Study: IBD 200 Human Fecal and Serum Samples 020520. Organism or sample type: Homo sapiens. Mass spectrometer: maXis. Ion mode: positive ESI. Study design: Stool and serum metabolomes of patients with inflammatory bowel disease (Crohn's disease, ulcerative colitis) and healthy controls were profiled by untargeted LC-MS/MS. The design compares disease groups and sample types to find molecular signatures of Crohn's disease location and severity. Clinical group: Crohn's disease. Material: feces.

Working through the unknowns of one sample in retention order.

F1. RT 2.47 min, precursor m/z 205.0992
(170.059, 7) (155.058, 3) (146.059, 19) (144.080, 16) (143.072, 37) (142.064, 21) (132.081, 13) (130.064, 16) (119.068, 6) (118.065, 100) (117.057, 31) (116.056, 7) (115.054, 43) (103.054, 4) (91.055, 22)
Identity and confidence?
Tentatively Tryptophan, NC(Cc1c[nH]c2ccccc12)C(=O)O (C11H12N2O2, [M+H]+).
Possible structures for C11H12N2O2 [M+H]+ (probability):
  Tryptophan, NC(Cc1c[nH]c2ccccc12)C(=O)O: 0.51
  not listed: 0.49
Assigned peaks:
  91.055 C7H7+ loss of C4H6N2O2
  115.054 C9H7+ loss of C2H6N2O2
  118.065 C8H8N+ loss of C3H5NO2
  130.064 C9H8N+ loss of C2H5NO2
  132.081 C9H10N+ loss of C2H3NO2
  142.064 C10H8N+ loss of CH5NO2
  144.080 C10H10N+ loss of CH3NO2
  146.059 C9H8NO+ loss of C2H5NO
  170.059 C11H8NO+ loss of H2O + NH3

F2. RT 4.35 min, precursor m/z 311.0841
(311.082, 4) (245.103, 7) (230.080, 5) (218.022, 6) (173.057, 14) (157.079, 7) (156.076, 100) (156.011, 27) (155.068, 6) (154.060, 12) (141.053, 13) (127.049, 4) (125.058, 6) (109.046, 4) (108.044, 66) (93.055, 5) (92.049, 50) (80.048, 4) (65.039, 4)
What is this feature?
Tentatively Sulfadimethoxine, COc1cc(NS(=O)(=O)c2ccc(N)cc2)nc(OC)n1 (C12H14N4O4S, [M+H]+). A better scan would help confirm this.
Possible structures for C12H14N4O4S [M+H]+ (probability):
  Sulfadimethoxine, COc1cc(NS(=O)(=O)c2ccc(N)cc2)nc(OC)n1: 0.62
  Sulfadoxine, COc1ncnc(NS(=O)(=O)c2ccc(N)cc2)c1OC: 0.06
  sulphamoprine, COc1cc(OC)nc(NS(=O)(=O)c2ccc(N)cc2)n1: 0.05
  not listed: 0.27
Assigned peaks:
  65.039 C5H5+
  92.049 C6H6N+
  108.044 C6H6NO+
  125.058 C7H9O2+ loss of C5H6N4O2S
  127.049 C5H7N2O2+ loss of C7H8N2O2S
  154.060 C6H8N3O2+ loss of C6H7NO2S
  156.011 C6H6NO2S+ loss of C6H9N3O2
  156.076 C6H10N3O2+ loss of C6H5NO2S
  173.057 C6H9N2O4+ loss of C6H6N2S
  245.103 C12H13N4O2+ loss of H2O2S
  311.082 C12H15N4O4S+ (precursor)

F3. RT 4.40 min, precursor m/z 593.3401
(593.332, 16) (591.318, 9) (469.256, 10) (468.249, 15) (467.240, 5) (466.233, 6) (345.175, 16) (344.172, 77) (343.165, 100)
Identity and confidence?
Tentative composition C33H45N4O6+. A better scan would help confirm this.
Possible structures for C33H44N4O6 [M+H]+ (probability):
  CCC1=C(C)C(=O)NC1CC1=NC(=Cc2[nH]c(CC3NC(=O)C(CC)C3C)c(C)c2CCC(=O)O)C(CCC(=O)O)=C1C (in silico): 0.09
  CCC=C(C)C(Cc1[nH]c(C=C2N=C(CC3NC(=O)C(C)=C3CC)C(C)=C2CCC(=O)O)c(CCC(=O)O)c1C)NC=O: 0.03
  not listed: 0.88
Assigned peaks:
  467.240 C28H35O6+ loss of C5H10N4
  469.256 C28H37O6+ loss of C5H8N4
  593.332 C33H45N4O6+ (precursor)

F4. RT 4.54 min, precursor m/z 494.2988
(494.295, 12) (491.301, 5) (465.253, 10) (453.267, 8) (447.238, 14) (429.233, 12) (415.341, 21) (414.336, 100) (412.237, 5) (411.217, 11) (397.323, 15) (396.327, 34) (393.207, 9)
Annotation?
Ion C27H44NO5S+, likely [M+H]+ of C27H43NO5S; structure open. A better scan would help confirm this.
Assigned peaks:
  393.207 C22H33O4S+ loss of C5H11NO
  396.327 C27H42NO+ loss of H2O4S
  411.217 C22H35O5S+ loss of C5H9N
  414.336 C27H44NO2+ loss of SO3
  453.267 C25H41O5S+ loss of C2H3N
  494.295 C27H44NO5S+ (precursor)

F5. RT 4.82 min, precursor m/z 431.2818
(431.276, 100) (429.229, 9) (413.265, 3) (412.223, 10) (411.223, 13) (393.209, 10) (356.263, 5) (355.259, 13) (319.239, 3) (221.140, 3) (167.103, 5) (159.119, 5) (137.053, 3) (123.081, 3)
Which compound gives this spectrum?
Tentative composition C24H40NaO5+. A better scan would help confirm this.

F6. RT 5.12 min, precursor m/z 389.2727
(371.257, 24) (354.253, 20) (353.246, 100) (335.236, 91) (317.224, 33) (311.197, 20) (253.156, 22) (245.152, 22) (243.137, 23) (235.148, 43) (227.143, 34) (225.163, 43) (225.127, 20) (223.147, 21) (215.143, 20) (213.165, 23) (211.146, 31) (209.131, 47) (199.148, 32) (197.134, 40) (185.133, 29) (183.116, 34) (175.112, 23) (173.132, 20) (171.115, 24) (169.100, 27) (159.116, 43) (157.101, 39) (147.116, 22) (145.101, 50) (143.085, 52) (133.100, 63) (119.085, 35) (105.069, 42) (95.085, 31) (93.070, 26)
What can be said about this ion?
Ion formula C24H37O4+; adduct and structure open. Likely class: Steroids and steroid derivatives. A better scan would help confirm this.
Possible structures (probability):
  7-Ketodeoxycholic acid, CC(CCC(=O)O)C1CCC2C3C(=O)CC4CC(O)CCC4(C)C3CC(O)C12C as [M+H-H2O]+: 0.20
  3,12-Diketocholanic acid, CC(CCC(=O)O)C1CCC2C3CCC4CC(=O)CCC4(C)C3CC(=O)C12C as [M+H]+: 0.16
  CC(CCC(=O)O)C1CCC2C3C(=O)CC4CC=CCC4(C)C3CC(O)C12C as [M+H]+ (in silico): 0.04
  CC(CCC(=O)O)C1CCC2C3C(=O)CC4CC(O)CCC4(C)C3C(O)CC12C as [M+H-H2O]+: 0.03
  not listed: 0.57
Assigned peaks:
  93.070 C7H9+
  95.085 C7H11+
  105.069 C8H9+
  119.085 C9H11+
  133.100 C10H13+
  143.085 C11H11+
  145.101 C11H13+
  147.116 C11H15+
  157.101 C12H13+
  159.116 C12H15+
  169.100 C13H13+
  173.132 C13H17+
  175.112 C12H15O+
  183.116 C14H15+
  185.133 C14H17+
  197.134 C15H17+ loss of C9H20O4
  199.148 C15H19+ loss of C9H18O4
  209.131 C16H17+ loss of C8H20O4
  211.146 C16H19+ loss of C8H18O4
  213.165 C16H21+ loss of C8H16O4
  215.143 C15H19O+ loss of C9H18O3
  225.163 C17H21+ loss of C7H16O4
  227.143 C16H19O+ loss of C8H18O3
  243.137 C16H19O2+ loss of C8H18O2
  245.152 C16H21O2+ loss of C8H16O2
  311.197 C21H27O2+ loss of C3H10O2
  317.224 C24H29+ loss of H8O4
  335.236 C24H31O+ loss of 3 H2O
  353.246 C24H33O2+ loss of 2 H2O
  371.257 C24H35O3+ loss of H2O

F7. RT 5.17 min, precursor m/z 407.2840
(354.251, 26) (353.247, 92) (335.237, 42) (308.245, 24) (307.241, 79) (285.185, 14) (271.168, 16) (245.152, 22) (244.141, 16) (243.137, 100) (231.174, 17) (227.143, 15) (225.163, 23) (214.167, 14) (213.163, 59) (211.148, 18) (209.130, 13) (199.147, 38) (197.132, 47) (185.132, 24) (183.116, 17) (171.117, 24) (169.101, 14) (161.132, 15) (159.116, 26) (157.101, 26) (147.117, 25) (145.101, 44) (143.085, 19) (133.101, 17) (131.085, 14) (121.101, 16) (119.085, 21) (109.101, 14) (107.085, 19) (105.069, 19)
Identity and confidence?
Ion formula C24H39O5+; adduct and structure open. Likely class: Steroids and steroid derivatives. A better scan would help confirm this.
Assigned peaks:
  105.069 C8H9+
  107.085 C8H11+
  109.101 C8H13+
  119.085 C9H11+
  121.101 C9H13+
  131.085 C10H11+
  133.101 C10H13+
  143.085 C11H11+
  145.101 C11H13+
  147.117 C11H15+
  157.101 C12H13+
  159.116 C12H15+
  161.132 C12H17+
  169.101 C13H13+
  171.117 C13H15+
  183.116 C14H15+
  185.132 C14H17+
  197.132 C15H17+
  199.147 C15H19+
  209.130 C16H17+ loss of C8H22O5
  211.148 C16H19+ loss of C8H20O5
  213.163 C16H21+ loss of C8H18O5
  231.174 C16H23O+ loss of C8H16O4
  245.152 C16H21O2+ loss of C8H18O3
  307.241 C23H31+ loss of CH8O5
  335.237 C24H31O+ loss of H8O4
  353.247 C24H33O2+ loss of 3 H2O

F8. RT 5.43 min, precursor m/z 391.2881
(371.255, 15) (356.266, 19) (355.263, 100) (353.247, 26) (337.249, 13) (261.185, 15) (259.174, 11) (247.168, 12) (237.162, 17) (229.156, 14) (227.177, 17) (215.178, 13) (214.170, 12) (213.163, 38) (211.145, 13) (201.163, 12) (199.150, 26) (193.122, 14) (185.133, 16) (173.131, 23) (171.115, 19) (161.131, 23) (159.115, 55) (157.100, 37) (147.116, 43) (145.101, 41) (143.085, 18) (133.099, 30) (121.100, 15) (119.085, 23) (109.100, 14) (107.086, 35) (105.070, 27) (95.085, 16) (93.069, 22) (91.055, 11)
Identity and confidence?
Tentative composition C24H39O4+. Likely class: Steroids and steroid derivatives. A better scan would help confirm this.
Possible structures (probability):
  CC(CCC(=O)O)C1CCC2C3CC(=O)C4CC(O)CCC4(C)C3CCC12C as [M+H]+: 0.13
  3beta,7beta-Dihydroxychol-5-en-24-oic Acid, CC(CCC(=O)O)C1CCC2C3C(O)C=C4CC(O)CCC4(C)C3CCC12C as [M+H]+: 0.05
  Muricholic acid, CC(CCC(=O)O)C1CCC2C3C(O)C(O)C4CC(O)CCC4(C)C3CCC12C as [M+H-H2O]+: 0.03
  12alpha-hydroxy-3-oxo-5beta-cholan-24-oate, CC(CCC(=O)O)C1CCC2C3CCC4CC(=O)CCC4(C)C3CC(O)C12C as [M+H]+: 0.03
  not listed: 0.76
Assigned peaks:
  91.055 C7H7+
  93.069 C7H9+
  95.085 C7H11+
  105.070 C8H9+
  107.086 C8H11+
  109.100 C8H13+
  119.085 C9H11+
  121.100 C9H13+
  133.099 C10H13+
  143.085 C11H11+
  145.101 C11H13+
  147.116 C11H15+
  157.100 C12H13+
  159.115 C12H15+
  161.131 C12H17+
  171.115 C13H15+
  173.131 C13H17+
  185.133 C14H17+
  193.122 C12H17O2+ loss of C12H22O2
  199.150 C15H19+ loss of C9H20O4
  201.163 C15H21+ loss of C9H18O4
  213.163 C16H21+ loss of C8H18O4
  215.178 C16H23+ loss of C8H16O4
  227.177 C17H23+ loss of C7H16O4
  229.156 C16H21O+ loss of C8H18O3
  247.168 C16H23O2+ loss of C8H16O2
  261.185 C17H25O2+ loss of C7H14O2
  337.249 C24H33O+ loss of 3 H2O
  355.263 C24H35O2+ loss of 2 H2O

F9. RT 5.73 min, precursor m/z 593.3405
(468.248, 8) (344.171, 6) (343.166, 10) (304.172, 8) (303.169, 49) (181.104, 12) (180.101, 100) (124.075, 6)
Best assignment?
Ion C33H45N4O6+, likely [M+H]+ of C33H44N4O6; structure open. A better scan would help confirm this.
Possible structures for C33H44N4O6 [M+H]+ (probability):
  Urobilinogen, CCC1=C(C)C(Cc2[nH]c(Cc3[nH]c(CC4NC(=O)C(C)=C4CC)c(C)c3CCC(=O)O)c(CCC(=O)O)c2C)NC1=O: 0.34
  CCC1=C(C)C(Cc2[nH]c(Cc3[nH]c(CC4NC(=O)C(CC)=C4C)c(C)c3CCC(=O)O)c(CCC(=O)O)c2C)NC1=O: 0.10
  not listed: 0.56
Assigned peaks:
  124.075 C7H10NO+
  180.101 C10H14NO2+

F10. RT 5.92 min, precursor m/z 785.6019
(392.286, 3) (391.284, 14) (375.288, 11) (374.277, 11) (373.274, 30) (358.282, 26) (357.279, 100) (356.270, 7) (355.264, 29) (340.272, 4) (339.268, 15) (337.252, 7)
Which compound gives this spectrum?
Tentative composition C48H81O8+. A better scan would help confirm this.
Possible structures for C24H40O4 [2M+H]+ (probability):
  Deoxycholic acid, CC(CCC(=O)O)C1CCC2C3CCC4CC(O)CCC4(C)C3CC(O)C12C: 0.30
  ChenoDeoxyCholic acid, CC(CCC(=O)O)C1CCC2C3C(O)CC4CC(O)CCC4(C)C3CCC12C: 0.07
  Hyodeoxycholic acid, CC(CCC(=O)O)C1CCC2C3CC(O)C4CC(O)CCC4(C)C3CCC12C: 0.03
  not listed: 0.60
Assigned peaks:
  337.252 C24H33O+
  339.268 C24H35O+
  355.264 C24H35O2+
  357.279 C24H37O2+
  373.274 C24H37O3+
  375.288 C24H39O3+
  391.284 C24H39O4+

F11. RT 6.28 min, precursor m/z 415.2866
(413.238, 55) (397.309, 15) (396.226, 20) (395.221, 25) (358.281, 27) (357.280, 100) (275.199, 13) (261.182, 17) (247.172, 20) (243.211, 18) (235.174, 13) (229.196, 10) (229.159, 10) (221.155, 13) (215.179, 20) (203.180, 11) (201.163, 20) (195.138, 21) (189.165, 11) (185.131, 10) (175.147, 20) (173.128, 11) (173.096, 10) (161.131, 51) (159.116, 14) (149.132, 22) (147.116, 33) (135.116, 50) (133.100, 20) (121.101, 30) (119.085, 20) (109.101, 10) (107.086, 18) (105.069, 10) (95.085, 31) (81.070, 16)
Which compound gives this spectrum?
Tentative composition C24H40NaO4+. A better scan would help confirm this.
Assigned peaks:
  81.070 C6H9+
  95.085 C7H11+
  107.086 C8H11+
  109.101 C8H13+
  119.085 C9H11+
  121.101 C9H13+
  135.116 C10H15+
  159.116 C12H15+
  189.165 C14H21+
  195.138 C12H19O2+
  203.180 C15H23+
  221.155 C14H21O2+ loss of C10H19NaO2
  229.159 C16H21O+ loss of C8H19NaO3
  229.196 C17H25+ loss of C7H15NaO4

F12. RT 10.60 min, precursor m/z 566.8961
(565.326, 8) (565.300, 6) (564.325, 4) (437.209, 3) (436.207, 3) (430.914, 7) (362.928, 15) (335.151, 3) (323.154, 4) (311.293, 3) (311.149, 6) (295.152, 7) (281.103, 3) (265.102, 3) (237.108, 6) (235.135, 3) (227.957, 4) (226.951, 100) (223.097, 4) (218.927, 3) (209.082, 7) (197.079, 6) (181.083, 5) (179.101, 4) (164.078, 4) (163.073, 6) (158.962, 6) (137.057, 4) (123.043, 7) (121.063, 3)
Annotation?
Reads as inorganic or metal-containing ion. A better scan would help confirm this.

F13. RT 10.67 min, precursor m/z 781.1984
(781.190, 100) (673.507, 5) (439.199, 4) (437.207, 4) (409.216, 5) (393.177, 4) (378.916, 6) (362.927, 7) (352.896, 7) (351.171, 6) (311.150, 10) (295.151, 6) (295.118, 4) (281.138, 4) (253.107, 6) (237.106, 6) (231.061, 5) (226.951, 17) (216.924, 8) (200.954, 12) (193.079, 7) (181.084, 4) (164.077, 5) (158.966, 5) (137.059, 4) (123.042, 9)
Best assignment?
Reads as siloxane background ion. A better scan would help confirm this.

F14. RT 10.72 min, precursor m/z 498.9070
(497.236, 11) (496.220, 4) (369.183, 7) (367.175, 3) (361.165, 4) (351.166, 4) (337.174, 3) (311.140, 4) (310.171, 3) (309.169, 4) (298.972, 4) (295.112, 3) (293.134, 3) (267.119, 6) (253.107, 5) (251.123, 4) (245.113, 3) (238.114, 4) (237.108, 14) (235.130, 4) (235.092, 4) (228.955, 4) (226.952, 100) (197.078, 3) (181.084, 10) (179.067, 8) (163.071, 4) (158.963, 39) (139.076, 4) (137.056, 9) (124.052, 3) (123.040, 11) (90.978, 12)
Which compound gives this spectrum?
Reads as salt cluster ion (C7H7O14Na8+).

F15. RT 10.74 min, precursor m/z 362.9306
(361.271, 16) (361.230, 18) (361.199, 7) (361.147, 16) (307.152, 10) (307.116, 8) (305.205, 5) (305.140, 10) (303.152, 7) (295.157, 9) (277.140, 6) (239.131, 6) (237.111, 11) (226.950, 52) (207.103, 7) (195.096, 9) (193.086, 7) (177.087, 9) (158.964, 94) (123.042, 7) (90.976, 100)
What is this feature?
Reads as inorganic or metal-containing ion.

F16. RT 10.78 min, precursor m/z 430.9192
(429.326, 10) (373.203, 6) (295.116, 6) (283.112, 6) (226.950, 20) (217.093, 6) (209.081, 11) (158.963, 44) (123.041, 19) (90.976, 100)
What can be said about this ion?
Reads as salt cluster ion (C6H6O12Na7+).
